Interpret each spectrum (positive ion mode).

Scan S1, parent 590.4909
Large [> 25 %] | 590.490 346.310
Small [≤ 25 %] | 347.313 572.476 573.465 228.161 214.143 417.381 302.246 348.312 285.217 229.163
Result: Tentative formulas, best first: C35H64N3O4+ 0.89. Under C35H64N3O4+: fragments: 573.465 C35H61N2O4+, 346.310 C23H40NO+, 228.161 C12H22NO3+, 214.143 C11H20NO3+. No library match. Retention 405 s.

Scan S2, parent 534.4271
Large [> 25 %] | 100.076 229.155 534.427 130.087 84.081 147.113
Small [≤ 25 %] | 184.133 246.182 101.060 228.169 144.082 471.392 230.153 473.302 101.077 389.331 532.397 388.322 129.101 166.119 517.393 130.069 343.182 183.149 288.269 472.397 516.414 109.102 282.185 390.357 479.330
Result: Tentative formulas, best first: C31H56N3O4+ 0.78. The first would be C31H55N3O4 as [M+H]+. Under C31H56N3O4+: assigned ions: 388.322 C25H42NO2+, 288.269 C20H34N+, 246.182 C11H24N3O3+, 230.153 C15H20NO+, 229.155 C11H21N2O3+, 184.133 C10H18NO2+, 183.149 C10H19N2O+, 166.119 C5H16N3O3+, 147.113 C6H15N2O2+, 130.087 C6H12NO2+, 101.060 C5H9O2+, 100.076 C5H10NO+, 84.081 C5H10N+. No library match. Retention 406 s.

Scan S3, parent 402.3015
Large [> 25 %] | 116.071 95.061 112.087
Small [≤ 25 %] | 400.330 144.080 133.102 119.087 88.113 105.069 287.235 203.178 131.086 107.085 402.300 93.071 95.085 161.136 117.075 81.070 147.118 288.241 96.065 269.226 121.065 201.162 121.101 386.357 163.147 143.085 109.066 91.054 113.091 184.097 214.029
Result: Likely formula C25H39NO3 ([M+H]+, ion C25H40NO3+). Some main peaks are unassigned, so the spectrum may be mixed. Retention 434 s.

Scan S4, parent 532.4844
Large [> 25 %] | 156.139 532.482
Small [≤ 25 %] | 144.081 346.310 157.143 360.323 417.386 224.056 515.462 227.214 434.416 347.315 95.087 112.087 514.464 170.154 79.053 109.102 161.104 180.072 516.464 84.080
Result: Tentative formulas, best first: C33H62N3O2+ 0.90. The first would be C33H61N3O2 as [M+H]+. Under C33H62N3O2+: main product ions: 417.386 C27H49N2O+, 346.310 C23H40NO+, 156.139 C9H18NO+, 112.087 C5H10N3+, 95.087 C7H11+. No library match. Retention 434 s.

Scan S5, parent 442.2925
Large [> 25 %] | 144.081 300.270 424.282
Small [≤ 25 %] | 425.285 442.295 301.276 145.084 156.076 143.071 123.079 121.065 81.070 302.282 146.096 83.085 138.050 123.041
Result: Precursor loses H2O to 424.282. By mass alone: 143.071 C7H11O3+. Tentative formulas, best first: C22H40N3O6+ 0.38; C25H41NNaO4+ 0.09. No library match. Retention 436 s.

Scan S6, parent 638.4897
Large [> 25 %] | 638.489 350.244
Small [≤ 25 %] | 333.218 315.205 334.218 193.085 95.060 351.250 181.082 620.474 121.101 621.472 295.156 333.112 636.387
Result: By mass alone: 121.101 C9H13+, 95.060 C5H7N2+. No formula scored well. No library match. Retention 438 s.

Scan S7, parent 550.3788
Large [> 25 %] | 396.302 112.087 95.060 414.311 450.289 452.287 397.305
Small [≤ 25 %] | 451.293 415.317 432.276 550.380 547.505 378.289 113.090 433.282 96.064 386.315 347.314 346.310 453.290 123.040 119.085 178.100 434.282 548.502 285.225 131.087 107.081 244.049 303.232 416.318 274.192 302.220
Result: By mass alone: 112.087 C5H10N3+, 95.060 C5H7N2+. No formula scored well. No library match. Retention 442 s.

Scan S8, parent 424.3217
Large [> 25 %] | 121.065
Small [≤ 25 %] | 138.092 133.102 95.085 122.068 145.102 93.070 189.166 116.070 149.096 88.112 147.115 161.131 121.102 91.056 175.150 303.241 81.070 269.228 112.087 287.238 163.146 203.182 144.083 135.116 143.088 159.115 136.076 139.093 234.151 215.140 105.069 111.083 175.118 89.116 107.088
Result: Tentative formulas, best first: C28H42NO2+ 0.77. Under C28H42NO2+: main product ions: 149.096 C10H13O+, 138.092 C8H12NO+, 133.102 C10H13+, 121.102 C9H13+, 121.065 C8H9O+, 116.070 C5H10NO2+, 95.085 C7H11+, 93.070 C7H9+, 88.112 C5H14N+. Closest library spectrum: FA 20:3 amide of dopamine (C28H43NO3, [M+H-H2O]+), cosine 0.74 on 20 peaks; too weak to name it. Retention 443 s.

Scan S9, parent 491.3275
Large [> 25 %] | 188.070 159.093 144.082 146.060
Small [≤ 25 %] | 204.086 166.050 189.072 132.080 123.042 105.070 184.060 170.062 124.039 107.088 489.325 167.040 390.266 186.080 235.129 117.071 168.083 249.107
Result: Composition C31H43N2O3+; not identified further. Retention 448 s.

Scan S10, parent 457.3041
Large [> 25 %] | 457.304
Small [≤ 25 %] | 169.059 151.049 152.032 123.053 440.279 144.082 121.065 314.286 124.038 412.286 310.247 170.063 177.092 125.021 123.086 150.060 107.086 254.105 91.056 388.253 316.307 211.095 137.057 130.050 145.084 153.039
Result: Likely formula C25H42N2O4 ([M+Na]+, ion C25H42N2NaO4+). Class: Carboxylic acids and derivatives. Retention 449 s.
Peak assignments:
457.304 = precursor
440.279 = C25H39NNaO4+ loss of NH3
169.059 = C5H10N2NaO3+
152.032 = C5H7NNaO3+
151.049 = C5H8N2NaO2+
125.021 = C4H6NaO3+
124.038 = C4H7NNaO2+
123.053 = C4H8N2NaO+
121.065 = C8H9O+
107.086 = C8H11+

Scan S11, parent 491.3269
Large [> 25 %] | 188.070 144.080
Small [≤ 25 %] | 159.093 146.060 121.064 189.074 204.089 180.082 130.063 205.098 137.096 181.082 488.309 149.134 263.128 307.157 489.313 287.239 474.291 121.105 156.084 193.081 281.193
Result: Probably FA 20:4 amide of tryptophan, C31H42N2O3, as [M+H]+. Retention 451 s.
Peak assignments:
205.098 = C11H13N2O2+
204.089 = C11H12N2O2+•
188.070 = C11H10NO2+
149.134 = C11H17+
146.060 = C9H8NO+
137.096 = C9H13O+

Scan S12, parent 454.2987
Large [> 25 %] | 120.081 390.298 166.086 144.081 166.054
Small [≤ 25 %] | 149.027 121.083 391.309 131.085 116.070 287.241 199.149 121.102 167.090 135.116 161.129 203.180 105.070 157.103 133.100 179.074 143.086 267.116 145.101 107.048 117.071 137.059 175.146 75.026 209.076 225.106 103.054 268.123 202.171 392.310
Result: Likely formula C25H43NO4S ([M+H]+, ion C25H44NO4S+). Class: Carboxylic acids and derivatives. This scan alone may not settle the call. Retention 455 s.
Peak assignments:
391.309 = C24H41NO3+•
287.241 = C17H35OS+ loss of C8H9NO3
203.180 = C15H23+
199.149 = C15H19+
179.074 = C7H15O3S+
166.086 = C9H12NO2+
166.054 = C5H12NO3S+
149.027 = C5H9O3S+
145.101 = C11H13+
143.086 = C11H11+
137.059 = C8H9O2+
135.116 = C10H15+
131.085 = C10H11+
120.081 = C8H10N+
117.071 = C9H9+
116.070 = C5H10NO2+
105.070 = C8H9+
103.054 = C8H7+
75.026 = C3H7S+

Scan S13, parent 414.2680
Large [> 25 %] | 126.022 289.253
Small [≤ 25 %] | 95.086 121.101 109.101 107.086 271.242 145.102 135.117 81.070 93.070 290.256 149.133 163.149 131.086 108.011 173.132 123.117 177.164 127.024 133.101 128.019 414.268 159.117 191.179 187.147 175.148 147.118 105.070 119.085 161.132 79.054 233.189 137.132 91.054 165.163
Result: Tentatively the lipid FA 20:3 amide of taurine (C22H39NO4S, [M+H]+). Retention 465 s.
Peak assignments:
414.268 = precursor
289.253 = C20H33O+ loss of C2H7NO3S
271.242 = C20H31+ loss of C2H9NO4S
177.164 = C13H21+
173.132 = C13H17+
163.149 = C12H19+
149.133 = C11H17+
145.102 = C11H13+
135.117 = C10H15+
133.101 = C10H13+
131.086 = C10H11+
126.022 = C2H8NO3S+
123.117 = C9H15+
121.101 = C9H13+
109.101 = C8H13+
108.011 = C2H6NO2S+
107.086 = C8H11+
95.086 = C7H11+
93.070 = C7H9+
81.070 = C6H9+

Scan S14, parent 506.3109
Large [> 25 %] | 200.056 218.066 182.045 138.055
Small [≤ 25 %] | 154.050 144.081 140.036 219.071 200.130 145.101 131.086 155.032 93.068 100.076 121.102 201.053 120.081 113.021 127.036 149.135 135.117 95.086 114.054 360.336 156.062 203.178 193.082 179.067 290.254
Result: Ion formula probably C26H45NNaO7+. Another ion of the same compound would help confirm this. Retention 470 s.
Peak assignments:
218.066 = C8H12NO6+
201.053 = C10H10NaO3+
200.056 = C8H10NO5+
182.045 = C8H8NO4+
155.032 = C5H8NaO4+
154.050 = C7H8NO3+
145.101 = C11H13+
138.055 = C7H8NO2+
135.117 = C10H15+
131.086 = C10H11+
121.102 = C9H13+
120.081 = C8H10N+
114.054 = C5H8NO2+
113.021 = C3H6NaO3+
100.076 = C5H10NO+
95.086 = C7H11+

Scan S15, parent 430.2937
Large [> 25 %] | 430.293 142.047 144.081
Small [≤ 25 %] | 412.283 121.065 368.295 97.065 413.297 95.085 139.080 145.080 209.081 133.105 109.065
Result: Ion formula probably C24H41NNaO4+. Retention 473 s.
Peak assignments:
430.293 = precursor
412.283 = C24H39NNaO3+ loss of H2O
209.081 = C11H13O4+
142.047 = C4H9NNaO3+
121.065 = C8H9O+
109.065 = C7H9O+
97.065 = C6H9O+
95.085 = C7H11+

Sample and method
Mass spectrometer: maXis
Study design: Crude synthetic mixtures of N-acyl amides, made with fatty acids of different chain lengths and unsaturation, were analysed by LC-MS/MS. The spectra serve as reference standards for reverse metabolomics searches of public datasets. There is no biological comparison.
Material: synthetic N-acyl amide mixture from C20:3 fatty acid
Run type: standard
Method: LC-MS/MS positive mode, maXis Q-ToF
Dataset: Synthetic mixtures of acyl amides
MassIVE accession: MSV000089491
